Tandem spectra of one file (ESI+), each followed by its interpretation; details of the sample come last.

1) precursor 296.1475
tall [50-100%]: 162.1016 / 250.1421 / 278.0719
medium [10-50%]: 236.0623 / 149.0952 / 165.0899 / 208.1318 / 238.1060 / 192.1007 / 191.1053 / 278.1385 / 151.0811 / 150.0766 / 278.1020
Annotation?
Mass differences fit CH2O2 to 250.1421. Small ions: 165.0899 C10H13O2+, 162.1016 C9H12N3+, 150.0766 C6H8N5+, 149.0952 C10H13O+. No confident formula. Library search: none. RT = 176 s

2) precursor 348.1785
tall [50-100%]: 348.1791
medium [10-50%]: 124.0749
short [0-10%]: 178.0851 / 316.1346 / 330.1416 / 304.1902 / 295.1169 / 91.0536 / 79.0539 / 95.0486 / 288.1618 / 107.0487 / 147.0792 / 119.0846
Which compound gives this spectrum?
Best ion formula, uncertain: C19H26NO5+. (p = 0.73). RT = 178 s.
Peaks:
79.0539 = C6H7+
91.0536 = C7H7+
95.0486 = C6H7O+
107.0487 = C7H7O+
119.0846 = C9H11+
124.0749 = C7H10NO+
147.0792 = C10H11O+
178.0851 = C10H12NO2+
348.1791 = C19H26NO5+ precursor

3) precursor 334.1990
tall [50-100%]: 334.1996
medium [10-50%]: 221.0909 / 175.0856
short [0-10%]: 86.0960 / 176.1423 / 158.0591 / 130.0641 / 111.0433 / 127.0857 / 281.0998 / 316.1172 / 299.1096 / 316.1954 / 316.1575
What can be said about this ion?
Small ions: 130.0641 C9H8N+, 127.0857 C6H11N2O+, 111.0433 C6H7O2+, 86.0960 C5H12N+. Possible markers: 86.0960 (leucine or isoleucine immonium). No confident formula. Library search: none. RT = 179 s

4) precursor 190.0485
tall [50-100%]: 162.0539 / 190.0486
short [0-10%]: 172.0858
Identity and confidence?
Tentatively Kynurenic acid, O=C(O)c1cc(=O)c2ccccc2[nH]1 (C10H7NO3, [M+H]+). (p = 0.65). RT = 180 s.
Peaks:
162.0539 = C9H8NO2+ loss of CO
190.0486 = C10H8NO3+ precursor
Possible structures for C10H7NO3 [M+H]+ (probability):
Kynurenic acid, O=C(O)c1cc(=O)c2ccccc2[nH]1: 65%
8-hydroxy-2-quinolinecarboxylic acid, O=C(O)c1ccc2cccc(O)c2n1: 5%
not listed: 30%

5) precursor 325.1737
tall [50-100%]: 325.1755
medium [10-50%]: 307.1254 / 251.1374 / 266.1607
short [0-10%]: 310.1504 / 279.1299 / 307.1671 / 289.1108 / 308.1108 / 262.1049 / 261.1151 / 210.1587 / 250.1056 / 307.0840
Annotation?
Best ion formula, uncertain: C16H25N2O5+. This spectrum alone may not be enough to confirm it. (p = 0.71). RT = 183 s.
Peaks:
250.1056 = C13H16NO4+ loss of C3H9NO
251.1374 = C13H19N2O3+ loss of C3H6O2
262.1049 = C14H16NO4+ loss of C2H9NO
266.1607 = C14H22N2O3+•
310.1504 = C15H22N2O5+•
325.1755 = C16H25N2O5+ precursor

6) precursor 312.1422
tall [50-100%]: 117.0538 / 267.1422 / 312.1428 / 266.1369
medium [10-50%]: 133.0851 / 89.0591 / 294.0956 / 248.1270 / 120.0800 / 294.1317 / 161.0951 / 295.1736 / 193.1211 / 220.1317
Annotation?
Likely formula C15H21NO6 ([M+H]+, ion C15H22NO6+). (p = 0.89). RT = 188 s.
Peaks:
89.0591 = C4H9O2+
117.0538 = C5H9O3+
120.0800 = C8H10N+
133.0851 = C6H13O3+
161.0951 = C11H13O+
193.1211 = C12H17O2+
220.1317 = C13H18NO2+ loss of C2H4O4
248.1270 = C14H18NO3+ loss of CH2O2 + H2O
266.1369 = C14H20NO4+ loss of CH2O2
294.1317 = C15H20NO5+ loss of H2O
312.1428 = C15H22NO6+ precursor
Possible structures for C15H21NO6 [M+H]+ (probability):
Domoic acid, CC(=CC=CC(C)C(=O)O)C1CNC(C(=O)O)C1CC(=O)O: 14%
not listed: 86%

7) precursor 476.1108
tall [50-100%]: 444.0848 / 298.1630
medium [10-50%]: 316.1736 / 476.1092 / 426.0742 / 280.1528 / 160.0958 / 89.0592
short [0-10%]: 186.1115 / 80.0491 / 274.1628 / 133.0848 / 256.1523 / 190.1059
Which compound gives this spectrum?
Mass differences fit CH4O to 444.0848. Small ions: 160.0958 C7H14NO3+, 133.0848 C6H13O3+, 89.0592 C4H9O2+, 80.0491 C5H6N+. Tentative formulas, best first: C21H27KNO7S+ 0.11. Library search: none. RT = 191 s

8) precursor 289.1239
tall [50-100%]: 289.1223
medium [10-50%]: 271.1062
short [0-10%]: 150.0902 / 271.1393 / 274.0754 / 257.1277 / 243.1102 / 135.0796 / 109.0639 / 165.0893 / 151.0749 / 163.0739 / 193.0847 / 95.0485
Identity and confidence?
Ion formula C11H22NaO7+; adduct and structure open. Another ion of the same compound would help confirm this. RT = 192 s

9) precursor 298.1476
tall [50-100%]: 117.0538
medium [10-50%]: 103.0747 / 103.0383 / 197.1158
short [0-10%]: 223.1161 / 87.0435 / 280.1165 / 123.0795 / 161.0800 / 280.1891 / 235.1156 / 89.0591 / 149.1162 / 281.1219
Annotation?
Tentatively COC(=O)COCCOCCOCCOCC(=O)O (C11H20O8, [M+NH4]+). (p = 0.54). RT = 194 s.
Peaks:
87.0435 = C4H7O2+
89.0591 = C4H9O2+
103.0383 = C4H7O3+
103.0747 = C5H11O2+
117.0538 = C5H9O3+
123.0795 = C8H11O+
149.1162 = C7H17O3+
161.0800 = C7H13O4+
223.1161 = C9H19O6+ loss of C2H5NO2
235.1156 = C10H19O6+ loss of CH5NO2
281.1219 = C11H21O8+ loss of NH3
Possible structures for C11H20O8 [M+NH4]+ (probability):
COC(=O)COCCOCCOCCOCC(=O)O: 54%
not listed: 46%

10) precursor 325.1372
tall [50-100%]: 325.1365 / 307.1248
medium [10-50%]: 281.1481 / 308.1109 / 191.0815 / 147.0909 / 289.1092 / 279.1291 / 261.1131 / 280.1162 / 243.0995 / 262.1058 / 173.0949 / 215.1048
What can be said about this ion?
Best ion formula, uncertain: C15H21N2O6+. (p = 0.81). RT = 195 s.
Peaks:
147.0909 = C9H11N2+
173.0949 = C12H13O+
215.1048 = C14H15O2+
262.1058 = C14H16NO4+ loss of CH5NO2
280.1162 = C14H18NO5+ loss of CH3NO
281.1481 = C14H21N2O4+ loss of CO2
308.1109 = C15H18NO6+ loss of NH3
325.1365 = C15H21N2O6+ precursor

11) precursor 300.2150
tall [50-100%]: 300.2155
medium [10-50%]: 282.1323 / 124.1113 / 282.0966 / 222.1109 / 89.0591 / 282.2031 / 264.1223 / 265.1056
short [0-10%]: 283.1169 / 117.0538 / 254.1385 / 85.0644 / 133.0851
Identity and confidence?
Best ion formula, uncertain: C16H30NO4+. Another ion of the same compound would help confirm this. RT = 197 s

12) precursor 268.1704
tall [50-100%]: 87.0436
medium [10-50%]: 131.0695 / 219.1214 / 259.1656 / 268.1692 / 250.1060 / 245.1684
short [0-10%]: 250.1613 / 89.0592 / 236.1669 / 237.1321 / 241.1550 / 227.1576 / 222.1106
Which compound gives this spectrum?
No confident formula. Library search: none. RT = 197 s

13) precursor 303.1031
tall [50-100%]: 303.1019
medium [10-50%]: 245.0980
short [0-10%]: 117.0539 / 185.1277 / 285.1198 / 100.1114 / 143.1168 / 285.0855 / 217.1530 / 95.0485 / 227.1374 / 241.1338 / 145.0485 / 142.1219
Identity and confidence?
Tentatively COC(=O)COCCOCCOCCOCC(=O)O (C11H20O8, [M+Na]+). Another ion of the same compound would help confirm this. (p = 0.52). RT = 199 s.
Peaks:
95.0485 = C6H7O+
117.0539 = C5H9O3+
145.0485 = C6H9O4+
245.0980 = C9H18NaO6+ loss of C2H2O2
303.1019 = C11H20NaO8+ precursor

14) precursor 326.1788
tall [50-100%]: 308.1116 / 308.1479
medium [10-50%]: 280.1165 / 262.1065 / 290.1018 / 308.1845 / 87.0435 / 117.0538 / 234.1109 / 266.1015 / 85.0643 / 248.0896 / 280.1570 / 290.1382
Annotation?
Small ions: 117.0538 C5H9O3+, 87.0435 C4H7O2+, 85.0643 C5H9O+. No confident formula. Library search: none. RT = 199 s

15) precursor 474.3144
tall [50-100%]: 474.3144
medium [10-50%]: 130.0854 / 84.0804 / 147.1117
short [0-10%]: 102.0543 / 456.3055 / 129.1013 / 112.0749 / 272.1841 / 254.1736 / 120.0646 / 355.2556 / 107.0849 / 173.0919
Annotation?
Tentative formulas, best first: C23H44N3O7+ 0.72. If right, neutral C23H43N3O7, [M+H]+. If C23H44N3O7+: assigned ions: 355.2556 C19H35N2O4+, 272.1841 C14H26NO4+, 254.1736 C14H24NO3+, 147.1117 C6H15N2O2+, 130.0854 C6H12NO2+, 129.1013 C6H13N2O+, 120.0646 C4H10NO3+, 112.0749 C6H10NO+, 107.0849 C8H11+, 102.0543 C4H8NO2+, 84.0804 C5H10N+. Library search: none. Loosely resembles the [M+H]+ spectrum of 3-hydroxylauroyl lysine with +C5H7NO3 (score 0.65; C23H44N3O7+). RT = 200 s

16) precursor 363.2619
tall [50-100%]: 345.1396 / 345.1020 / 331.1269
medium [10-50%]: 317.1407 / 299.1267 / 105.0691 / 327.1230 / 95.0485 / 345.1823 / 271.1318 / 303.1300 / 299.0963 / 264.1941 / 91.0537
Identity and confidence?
Small ions: 105.0691 C8H9+, 95.0485 C6H7O+, 91.0537 C7H7+. Possible markers: 91.0537 (benzyl or tropylium). No confident formula. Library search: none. RT = 207 s

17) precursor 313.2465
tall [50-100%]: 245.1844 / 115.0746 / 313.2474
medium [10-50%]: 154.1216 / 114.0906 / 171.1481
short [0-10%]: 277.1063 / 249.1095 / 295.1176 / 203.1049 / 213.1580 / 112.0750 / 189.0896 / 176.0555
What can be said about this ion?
Ion formula C17H33N2O3+; adduct and structure open. This scan alone may not settle the call. (p = 0.97). RT = 215 s.
Peaks:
112.0750 = C6H10NO+
114.0906 = C6H12NO+
115.0746 = C6H11O2+
154.1216 = C9H16NO+
171.1481 = C9H19N2O+
213.1580 = C11H21N2O2+
245.1844 = C12H25N2O3+ loss of C5H8
313.2474 = C17H33N2O3+ precursor

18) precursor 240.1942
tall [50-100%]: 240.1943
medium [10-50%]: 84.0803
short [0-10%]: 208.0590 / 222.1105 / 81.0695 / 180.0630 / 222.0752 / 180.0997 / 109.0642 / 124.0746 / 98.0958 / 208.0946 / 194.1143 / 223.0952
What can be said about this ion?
Likely formula C14H25NO2 ([M+H]+, ion C14H26NO2+). This scan alone may not settle the call. (p = 0.86). RT = 219 s.
Peaks:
81.0695 = C6H9+
84.0803 = C5H10N+
98.0958 = C6H12N+
109.0642 = C7H9O+
124.0746 = C7H10NO+
240.1943 = C14H26NO2+ precursor
Possible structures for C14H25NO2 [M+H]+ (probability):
CC(C)=CCN(CC=C(C)C)CCCC(=O)O (in silico): 10%
not listed: 90%

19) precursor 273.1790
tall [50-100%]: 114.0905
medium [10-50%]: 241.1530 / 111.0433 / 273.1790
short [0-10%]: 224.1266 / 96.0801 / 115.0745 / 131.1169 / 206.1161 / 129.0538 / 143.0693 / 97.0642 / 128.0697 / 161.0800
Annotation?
Likely formula C13H24N2O4 ([M+H]+, ion C13H25N2O4+). (p = 0.98). RT = 220 s.
Peaks:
96.0801 = C6H10N+
111.0433 = C6H7O2+
114.0905 = C6H12NO+
115.0745 = C6H11O2+
131.1169 = C6H15N2O+
206.1161 = C12H16NO2+ loss of CH9NO2
224.1266 = C12H18NO3+ loss of CH7NO
241.1530 = C12H21N2O3+ loss of CH4O
273.1790 = C13H25N2O4+ precursor
Possible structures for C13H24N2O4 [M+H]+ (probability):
NC(=O)CCCCCNC(=O)CCCCCC(=O)O (in silico): 7%
COC(=O)CCCCC(=O)NCCCCCC(N)=O (in silico): 5%
not listed: 88%

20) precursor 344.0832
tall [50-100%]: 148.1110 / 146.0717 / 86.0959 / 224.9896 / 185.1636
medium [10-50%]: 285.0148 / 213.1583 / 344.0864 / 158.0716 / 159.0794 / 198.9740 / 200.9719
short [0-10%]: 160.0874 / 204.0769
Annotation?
Small ions: 86.0959 C5H12N+. Possible markers: 86.0959 (leucine or isoleucine immonium). Tentative formulas, best first: C11H19KN3O7+ 0.09. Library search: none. RT = 222 s

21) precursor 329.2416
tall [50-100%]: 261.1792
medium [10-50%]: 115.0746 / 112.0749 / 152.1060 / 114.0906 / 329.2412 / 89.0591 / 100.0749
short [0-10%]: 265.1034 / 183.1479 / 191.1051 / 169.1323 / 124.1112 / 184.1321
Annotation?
Best ion formula, uncertain: C17H33N2O4+. (p = 0.53). RT = 223 s.
Peaks:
100.0749 = C5H10NO+
112.0749 = C6H10NO+
114.0906 = C6H12NO+
115.0746 = C6H11O2+
124.1112 = C8H14N+
152.1060 = C9H14NO+
169.1323 = C9H17N2O+
183.1479 = C10H19N2O+
184.1321 = C10H18NO2+
261.1792 = C12H25N2O4+ loss of C5H8
329.2412 = C17H33N2O4+ precursor

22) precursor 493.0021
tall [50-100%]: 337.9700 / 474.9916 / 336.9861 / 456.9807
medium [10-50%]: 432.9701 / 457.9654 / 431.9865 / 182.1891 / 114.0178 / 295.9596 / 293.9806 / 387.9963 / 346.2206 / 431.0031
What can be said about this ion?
Mass differences fit H2O to 474.9916, H2O + NH3 to 457.9654, 2 H2O to 456.9807. Small ions: 114.0178 C4H4NO3+. No confident formula. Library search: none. RT = 223 s

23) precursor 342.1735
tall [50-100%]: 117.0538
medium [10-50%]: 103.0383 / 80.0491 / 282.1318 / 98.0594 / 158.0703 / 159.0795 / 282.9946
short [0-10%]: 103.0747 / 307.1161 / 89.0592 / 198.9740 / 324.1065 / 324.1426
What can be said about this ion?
Best ion formula, uncertain: C13H28NO9+. (p = 0.70). RT = 224 s.
Peaks:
89.0592 = C4H9O2+
103.0383 = C4H7O3+
103.0747 = C5H11O2+
117.0538 = C5H9O3+
159.0795 = C11H11O+
Possible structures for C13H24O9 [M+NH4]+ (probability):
COC(=O)COCCOCCOCCOCCOCC(=O)O: 27%
not listed: 73%

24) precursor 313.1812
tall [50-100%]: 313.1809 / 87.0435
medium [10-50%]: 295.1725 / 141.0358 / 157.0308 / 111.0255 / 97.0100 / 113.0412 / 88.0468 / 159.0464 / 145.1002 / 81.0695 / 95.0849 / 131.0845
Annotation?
Small ions: 95.0849 C7H11+, 87.0435 C4H7O2+, 81.0695 C6H9+. No confident formula. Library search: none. RT = 225 s

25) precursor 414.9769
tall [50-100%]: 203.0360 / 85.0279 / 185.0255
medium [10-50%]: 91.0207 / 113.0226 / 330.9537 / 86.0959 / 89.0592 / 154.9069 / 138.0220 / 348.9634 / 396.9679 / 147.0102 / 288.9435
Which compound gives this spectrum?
Small ions: 113.0226 C5H5O3+, 89.0592 C4H9O2+, 86.0959 C5H12N+, 85.0279 C4H5O2+. Possible markers: 89.0592 (polyethylene glycol unit), 86.0959 (leucine or isoleucine immonium). No confident formula. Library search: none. RT = 230 s

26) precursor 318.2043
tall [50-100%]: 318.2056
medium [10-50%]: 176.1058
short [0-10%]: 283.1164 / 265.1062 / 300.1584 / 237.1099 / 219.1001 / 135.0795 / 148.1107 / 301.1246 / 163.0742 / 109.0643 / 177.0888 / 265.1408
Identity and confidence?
Best ion formula, uncertain: C19H28NO3+. (p = 0.65). RT = 231 s.
Peaks:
109.0643 = C7H9O+
135.0795 = C9H11O+
148.1107 = C10H14N+
163.0742 = C10H11O2+
176.1058 = C11H14NO+
177.0888 = C11H13O2+
219.1001 = C13H15O3+ loss of C6H13N
318.2056 = C19H28NO3+ precursor

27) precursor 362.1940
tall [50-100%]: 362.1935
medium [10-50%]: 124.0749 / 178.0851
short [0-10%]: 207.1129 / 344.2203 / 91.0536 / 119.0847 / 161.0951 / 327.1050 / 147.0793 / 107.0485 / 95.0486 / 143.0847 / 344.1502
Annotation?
Best ion formula, uncertain: C20H28NO5+. (p = 0.65). RT = 232 s.
Peaks:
91.0536 = C7H7+
95.0486 = C6H7O+
107.0485 = C7H7O+
119.0847 = C9H11+
124.0749 = C7H10NO+
143.0847 = C11H11+
147.0793 = C10H11O+
161.0951 = C11H13O+
178.0851 = C10H12NO2+
362.1935 = C20H28NO5+ precursor

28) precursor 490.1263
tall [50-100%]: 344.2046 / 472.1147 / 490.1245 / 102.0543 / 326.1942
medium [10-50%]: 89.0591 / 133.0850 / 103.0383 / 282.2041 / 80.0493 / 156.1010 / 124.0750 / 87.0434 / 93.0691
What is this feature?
Mass differences fit H2O to 472.1147. Small ions: 156.1010 C8H14NO2+, 133.0850 C6H13O3+, 124.0750 C7H10NO+, 103.0383 C4H7O3+, 102.0543 C4H8NO2+, 93.0691 C7H9+, 89.0591 C4H9O2+, 87.0434 C4H7O2+, 80.0493 C5H6N+. Possible markers: 133.0850 (polyethylene glycol unit), 89.0591 (polyethylene glycol unit). No confident formula. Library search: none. RT = 235 s

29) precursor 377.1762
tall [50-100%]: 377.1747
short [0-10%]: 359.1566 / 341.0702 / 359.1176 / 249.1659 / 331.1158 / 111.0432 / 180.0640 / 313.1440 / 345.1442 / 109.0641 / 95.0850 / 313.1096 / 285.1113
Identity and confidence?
Ion formula C15H30NaO9+; adduct and structure open. Another ion of the same compound would help confirm this. RT = 235 s

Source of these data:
Source given for the study: environmental samples
Acquired on: Q Exactive
Preparation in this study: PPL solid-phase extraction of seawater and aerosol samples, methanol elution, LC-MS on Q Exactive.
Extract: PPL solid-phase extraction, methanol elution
Material: seawater dissolved organic matter
Time: bloom 3
Data set: IIN - MART2018 Sea Spray Aerosol
MassIVE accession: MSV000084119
